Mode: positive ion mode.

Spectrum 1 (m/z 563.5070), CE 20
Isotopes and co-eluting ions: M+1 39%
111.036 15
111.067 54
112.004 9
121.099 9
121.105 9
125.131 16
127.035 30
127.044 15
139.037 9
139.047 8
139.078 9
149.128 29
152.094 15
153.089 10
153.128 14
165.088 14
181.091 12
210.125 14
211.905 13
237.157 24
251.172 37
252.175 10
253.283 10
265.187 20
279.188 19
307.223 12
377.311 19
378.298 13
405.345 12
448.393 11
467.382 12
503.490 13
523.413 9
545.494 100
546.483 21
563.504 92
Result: Precursor loses NH3 to 546.483, H2O to 545.494, C2H4O2 to 503.490. Fragments with one fitting formula: 125.131 C9H17+, 112.004 C4H2NO3+. RT = 5.6 min

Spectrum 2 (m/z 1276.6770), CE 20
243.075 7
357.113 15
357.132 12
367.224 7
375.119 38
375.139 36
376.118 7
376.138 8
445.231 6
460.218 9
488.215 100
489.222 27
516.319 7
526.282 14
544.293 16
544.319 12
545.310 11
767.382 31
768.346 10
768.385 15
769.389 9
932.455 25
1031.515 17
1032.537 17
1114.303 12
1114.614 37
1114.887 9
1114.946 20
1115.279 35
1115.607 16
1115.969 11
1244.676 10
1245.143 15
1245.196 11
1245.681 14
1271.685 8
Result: Likely multiply charged ion. This ion alone may not settle the call. Estimated probability 0.90. The spectrum may be mixed. RT = 1.9 min

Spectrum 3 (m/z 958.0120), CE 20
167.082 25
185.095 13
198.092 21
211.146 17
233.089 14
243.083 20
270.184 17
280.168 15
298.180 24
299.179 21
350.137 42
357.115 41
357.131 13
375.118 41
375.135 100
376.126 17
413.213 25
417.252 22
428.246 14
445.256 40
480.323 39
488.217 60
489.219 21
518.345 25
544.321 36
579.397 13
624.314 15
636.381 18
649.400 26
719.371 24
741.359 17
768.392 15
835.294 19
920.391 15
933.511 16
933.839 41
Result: Likely multiply charged ion. This ion alone may not settle the call. Estimated probability 0.90. The spectrum may be mixed. RT = 1.9 min

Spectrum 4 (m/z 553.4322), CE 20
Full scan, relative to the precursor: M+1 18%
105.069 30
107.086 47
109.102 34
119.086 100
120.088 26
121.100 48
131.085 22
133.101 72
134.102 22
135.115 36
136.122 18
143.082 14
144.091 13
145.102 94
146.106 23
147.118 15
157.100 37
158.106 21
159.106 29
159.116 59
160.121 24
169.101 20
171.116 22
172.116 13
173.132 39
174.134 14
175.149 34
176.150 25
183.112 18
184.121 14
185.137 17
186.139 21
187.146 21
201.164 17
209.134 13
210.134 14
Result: Best ion formula, uncertain: C40H55O+. What was isolated is the M+2 isotope of that ion. Estimated probability 0.82. RT = 3.4 min

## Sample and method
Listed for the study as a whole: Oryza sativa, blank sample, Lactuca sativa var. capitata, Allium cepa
Instrument: Waters Xevo G2 Q-Tof
This injection: organism: Cucurbita pepo var. melopepo; growth med: soil (promix and vermiculite); cultivar: Diner; tissue: leaf, stem
Dataset: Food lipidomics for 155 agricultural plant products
